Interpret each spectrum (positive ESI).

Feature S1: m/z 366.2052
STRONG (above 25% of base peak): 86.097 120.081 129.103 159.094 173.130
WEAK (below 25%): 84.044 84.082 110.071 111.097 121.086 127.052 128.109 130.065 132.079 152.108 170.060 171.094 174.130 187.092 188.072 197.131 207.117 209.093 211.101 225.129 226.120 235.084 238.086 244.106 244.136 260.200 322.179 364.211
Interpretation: [M+H]+ of C18H27N3O5; a weak lead is Leu-Phe-Ser, CC(C)CC(N)C(=O)NC(Cc1ccccc1)C(=O)NC(CO)C(=O)O or something close to it. A better scan would help confirm this. (p = 0.51). Retention 3.3 min.
Peak formulas, by exact mass: 84.044: C4H6NO+ | 84.082: C5H10N+ | 86.097: C5H12N+ | 110.071: C5H8N3+ | 120.081: C8H10N+ | 127.052: C5H7N2O2+ | 128.109: C7H14NO+ | 129.103: C6H13N2O+ | 130.065: C9H8N+ | 152.108: C9H14NO+ | 170.060: C11H8NO+ | 173.130: C8H17N2O2+ | 174.130: C12H16N+ | 188.072: C11H10NO2+ | 207.117: C16H15+ | 209.093: C10H13N2O3+ | 225.129: C16H17O+ | 226.120: C10H16N3O3+ | 238.086: C15H12NO2+ | 244.136: C15H18NO2+ | 322.179: C16H24N3O4+ (loss of C2H4O)

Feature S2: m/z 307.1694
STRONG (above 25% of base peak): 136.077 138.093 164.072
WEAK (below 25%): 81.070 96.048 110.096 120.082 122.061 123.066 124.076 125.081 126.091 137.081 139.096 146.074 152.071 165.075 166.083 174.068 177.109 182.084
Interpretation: Candidate ion formulas, none certain: C13H27N2O4S+, score 0.10. Retention 3.4 min.

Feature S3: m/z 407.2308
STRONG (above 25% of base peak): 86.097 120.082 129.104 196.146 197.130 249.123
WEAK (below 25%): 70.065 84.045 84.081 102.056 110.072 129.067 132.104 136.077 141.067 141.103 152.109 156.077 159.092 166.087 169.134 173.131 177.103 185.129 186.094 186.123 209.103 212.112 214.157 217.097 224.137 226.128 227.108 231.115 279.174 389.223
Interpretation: [M+H]+ of C20H30N4O5; a weak lead is Gln-Leu-Phe, CC(C)CC(NC(=O)C(N)CCC(N)=O)C(=O)NC(Cc1ccccc1)C(=O)O or something close to it. Likely class: Polypeptides. (p = 0.52). Retention 3.2 min.
Possible structures for C20H30N4O5 [M+H]+ (probability): 0.23 Gln-Leu-Phe, CC(C)CC(NC(=O)C(N)CCC(N)=O)C(=O)NC(Cc1ccccc1)C(=O)O | 0.11 Gln-Ile-Phe, CCC(C)C(NC(=O)C(N)CCC(N)=O)C(=O)NC(Cc1ccccc1)C(=O)O | 0.66 none of these
Peak formulas, by exact mass: 70.065: C4H8N+ | 84.045: C4H6NO+ | 84.081: C5H10N+ | 86.097: C5H12N+ | 110.072: C5H8N3+ | 120.082: C8H10N+ | 129.067: C5H9N2O2+ | 129.104: C6H13N2O+ | 136.077: C8H10NO+ | 141.067: C6H9N2O2+ | 156.077: C6H10N3O2+ | 159.092: C10H11N2+ | 166.087: C9H12NO2+ | 169.134: C9H17N2O+ | 173.131: C8H17N2O2+ | 177.103: C10H13N2O+ | 185.129: C9H17N2O2+ | 186.123: C8H16N3O2+ | 196.146: C10H18N3O+ | 197.130: C10H17N2O2+ | 214.157: C10H20N3O2+ | 217.097: C12H13N2O2+ | 231.115: C13H15N2O2+ | 249.123: C13H17N2O3+ | 389.223: C20H29N4O4+ (loss of H2O)

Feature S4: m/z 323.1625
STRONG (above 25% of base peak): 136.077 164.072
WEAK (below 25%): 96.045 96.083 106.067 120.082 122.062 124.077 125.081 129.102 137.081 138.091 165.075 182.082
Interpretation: Best ion formula, uncertain: C16H23N2O5+. (p = 0.51). Retention 3.1 min.
Peak formulas, by exact mass: 124.077: C7H10NO+ | 136.077: C8H10NO+ | 164.072: C9H10NO2+ | 182.082: C9H12NO3+

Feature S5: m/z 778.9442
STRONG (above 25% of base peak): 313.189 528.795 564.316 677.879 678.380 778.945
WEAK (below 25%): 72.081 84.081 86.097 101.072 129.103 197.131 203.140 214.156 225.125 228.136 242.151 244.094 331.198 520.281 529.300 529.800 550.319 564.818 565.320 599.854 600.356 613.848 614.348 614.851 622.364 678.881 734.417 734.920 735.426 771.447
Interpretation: Low-mass fragments fit 101.072 C4H9N2O+, 86.097 C5H12N+, 84.081 C5H10N+, 72.081 C4H10N+. Possible markers: 86.097 (leucine or isoleucine immonium), 84.081 (lysine or pipecolate immonium). Retention 3.1 min.

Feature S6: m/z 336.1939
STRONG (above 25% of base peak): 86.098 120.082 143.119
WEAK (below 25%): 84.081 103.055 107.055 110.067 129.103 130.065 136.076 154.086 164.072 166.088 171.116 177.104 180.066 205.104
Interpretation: [M+H]+ of C17H25N3O4; a weak lead is Gly-Leu-Phe, CC(C)CC(NC(=O)CN)C(=O)NC(Cc1ccccc1)C(=O)O or something close to it. (p = 0.52). Retention 3.3 min.
Possible structures for C17H25N3O4 [M+H]+ (probability): 0.22 Gly-Ile-Phe, CCC(C)C(NC(=O)CN)C(=O)NC(Cc1ccccc1)C(=O)O | 0.19 Gly-Leu-Phe, CC(C)CC(NC(=O)CN)C(=O)NC(Cc1ccccc1)C(=O)O | 0.59 none of these
Peak formulas, by exact mass: 84.081: C5H10N+ | 86.098: C5H12N+ | 103.055: C8H7+ | 120.082: C8H10N+ | 129.103: C6H13N2O+ | 130.065: C9H8N+ | 136.076: C8H10NO+ | 143.119: C7H15N2O+ | 154.086: C8H12NO2+ | 164.072: C9H10NO2+ | 166.088: C9H12NO2+ | 177.104: C10H13N2O+ | 180.066: C9H10NO3+ | 205.104: C16H13+

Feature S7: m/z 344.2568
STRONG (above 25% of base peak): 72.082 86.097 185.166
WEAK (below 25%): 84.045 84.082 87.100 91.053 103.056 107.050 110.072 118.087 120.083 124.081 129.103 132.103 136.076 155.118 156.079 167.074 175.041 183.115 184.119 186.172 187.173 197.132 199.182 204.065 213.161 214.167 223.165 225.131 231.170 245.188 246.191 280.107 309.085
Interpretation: [M+H]+ of C17H33N3O4; a weak lead is Val-Leu-Ile, CCC(C)C(NC(=O)C(CC(C)C)NC(=O)C(N)C(C)C)C(=O)O or something close to it. Likely class: Polypeptides. (p = 0.51). Retention 3.2 min.
Possible structures for C17H33N3O4 [M+H]+ (probability): 0.06 Val-Ile-Ile, CCC(C)C(NC(=O)C(NC(=O)C(N)C(C)C)C(C)CC)C(=O)O | 0.04 Val-Ile-Leu, CCC(C)C(NC(=O)C(N)C(C)C)C(=O)NC(CC(C)C)C(=O)O | 0.03 Val-Leu-Ile, CCC(C)C(NC(=O)C(CC(C)C)NC(=O)C(N)C(C)C)C(=O)O | 0.87 none of these
Peak formulas, by exact mass: 72.082: C4H10N+ | 84.045: C4H6NO+ | 84.082: C5H10N+ | 86.097: C5H12N+ | 129.103: C6H13N2O+ | 132.103: C6H14NO2+ | 136.076: C8H10NO+ | 155.118: C8H15N2O+ | 175.041: C10H7O3+ | 183.115: C9H15N2O2+ | 185.166: C10H21N2O+ | 197.132: C15H17+ | 199.182: C11H23N2O+ | 213.161: C11H21N2O2+ | 231.170: C11H23N2O3+ | 245.188: C12H25N2O3+ (loss of C5H9NO)

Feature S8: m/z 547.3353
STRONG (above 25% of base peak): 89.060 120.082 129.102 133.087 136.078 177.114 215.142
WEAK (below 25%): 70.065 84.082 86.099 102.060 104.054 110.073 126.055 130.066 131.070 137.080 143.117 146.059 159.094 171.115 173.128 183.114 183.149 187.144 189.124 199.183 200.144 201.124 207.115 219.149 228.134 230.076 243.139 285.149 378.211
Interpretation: Low-mass fragments fit 130.066 C9H8N+, 120.082 C8H10N+, 89.060 C4H9O2+, 84.082 C5H10N+, 70.065 C4H8N+. Possible markers: 120.082 (phenylalanine immonium), 89.060 (polyethylene glycol unit). Retention 3.3 min.

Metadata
Species: Homo sapiens
MS platform: maXis
Preparation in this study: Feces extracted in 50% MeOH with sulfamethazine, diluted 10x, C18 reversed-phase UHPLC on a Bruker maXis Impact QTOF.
Material: feces
Extract: 50% methanol
Clinical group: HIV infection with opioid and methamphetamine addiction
Treatment: with buffer
Method: C18 RP-UHPLC, Bruker maXis Impact
Study: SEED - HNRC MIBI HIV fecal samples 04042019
Keywords: CMI, SEED, HIV, fecal, Human
